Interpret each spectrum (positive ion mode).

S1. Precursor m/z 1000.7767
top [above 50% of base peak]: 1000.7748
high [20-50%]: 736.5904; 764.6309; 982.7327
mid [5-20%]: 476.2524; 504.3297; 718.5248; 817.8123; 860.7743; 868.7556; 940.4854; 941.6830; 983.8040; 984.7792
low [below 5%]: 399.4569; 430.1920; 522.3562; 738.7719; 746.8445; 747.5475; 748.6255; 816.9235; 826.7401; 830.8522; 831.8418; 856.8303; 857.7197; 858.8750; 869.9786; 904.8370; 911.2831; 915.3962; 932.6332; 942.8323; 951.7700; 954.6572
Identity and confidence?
Best ion formula, uncertain: C60H107NO8P+. A better scan would help confirm this. Retention time: 24.9 min.

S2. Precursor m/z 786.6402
top [above 50% of base peak]: 395.3537 [C25H47O3+]
mid [5-20%]: 184.0742 [C5H15NO4P+]; 294.3169 [C20H40N+]; 313.2752 [C19H37O3+]; 367.3223 [C23H43O3+]; 392.2942 [C20H43NO4P+]; 423.3850 [C27H51O3+]
low [below 5%]: 95.0860; 97.1016; 109.1016; 111.1174; 121.1017; 123.1173; 135.1175; 266.2859; 303.3054; 321.3167 [C22H41O+]; 364.2628; 395.2624; 395.4294; 420.3267; 466.3303; 474.3711; 768.6323
What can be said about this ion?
Tentatively the lipid PE O-40:2 (C45H88NO7P, [M+H]+). Estimated probability 0.55. Retention time: 24.9 min.

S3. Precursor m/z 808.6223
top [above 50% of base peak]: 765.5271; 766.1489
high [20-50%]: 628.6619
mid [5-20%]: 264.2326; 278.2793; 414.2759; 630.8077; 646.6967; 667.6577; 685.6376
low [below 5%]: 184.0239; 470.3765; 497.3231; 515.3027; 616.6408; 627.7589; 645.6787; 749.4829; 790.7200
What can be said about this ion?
Best ion formula, uncertain: C47H87NO7P+. A better scan would help confirm this. Much of the strong signal is not assigned to this ion. Retention time: 25.0 min.

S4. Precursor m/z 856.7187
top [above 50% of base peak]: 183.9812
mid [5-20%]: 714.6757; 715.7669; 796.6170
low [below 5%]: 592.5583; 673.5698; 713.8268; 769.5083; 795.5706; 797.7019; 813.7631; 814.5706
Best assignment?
Best ion formula, uncertain: C50H99NO7P+. A better scan would help confirm this. Retention time: 24.9 min.

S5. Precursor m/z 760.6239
top [above 50% of base peak]: 392.2854
high [20-50%]: 364.2911; 369.3896; 448.3862; 742.7147
mid [5-20%]: 184.0570; 313.2764; 397.3834 [C29H49+]
low [below 5%]: 341.3751; 392.9186; 420.3463; 619.7309; 742.0753
Annotation?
Best ion formula, uncertain: C43H87NO7P+. A better scan would help confirm this. Estimated probability 0.83. Retention time: 25.0 min.

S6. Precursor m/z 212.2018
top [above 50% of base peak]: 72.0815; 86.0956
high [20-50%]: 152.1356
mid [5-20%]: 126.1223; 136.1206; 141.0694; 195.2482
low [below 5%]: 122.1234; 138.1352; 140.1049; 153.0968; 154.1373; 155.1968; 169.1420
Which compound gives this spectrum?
Best ion formula, uncertain: C13H26NO+. Retention time: 25.0 min.

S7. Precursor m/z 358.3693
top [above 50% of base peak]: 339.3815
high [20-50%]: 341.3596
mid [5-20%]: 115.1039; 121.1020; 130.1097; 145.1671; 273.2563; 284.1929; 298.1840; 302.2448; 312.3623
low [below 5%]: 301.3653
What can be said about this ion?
The ion is C22H48NO2+. Retention time: 25.0 min.

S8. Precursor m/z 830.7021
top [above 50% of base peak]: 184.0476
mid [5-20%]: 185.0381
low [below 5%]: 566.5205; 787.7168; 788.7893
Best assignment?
The ion is C48H97NO7P+. A better scan would help confirm this. Much of the strong signal is not assigned to this ion. Retention time: 25.0 min.

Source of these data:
Sample origin: Homo sapiens
Instrument: LTQ Orbitrap Velos
Strain: HEK293T
Material: cells
Time: 48 h
Title: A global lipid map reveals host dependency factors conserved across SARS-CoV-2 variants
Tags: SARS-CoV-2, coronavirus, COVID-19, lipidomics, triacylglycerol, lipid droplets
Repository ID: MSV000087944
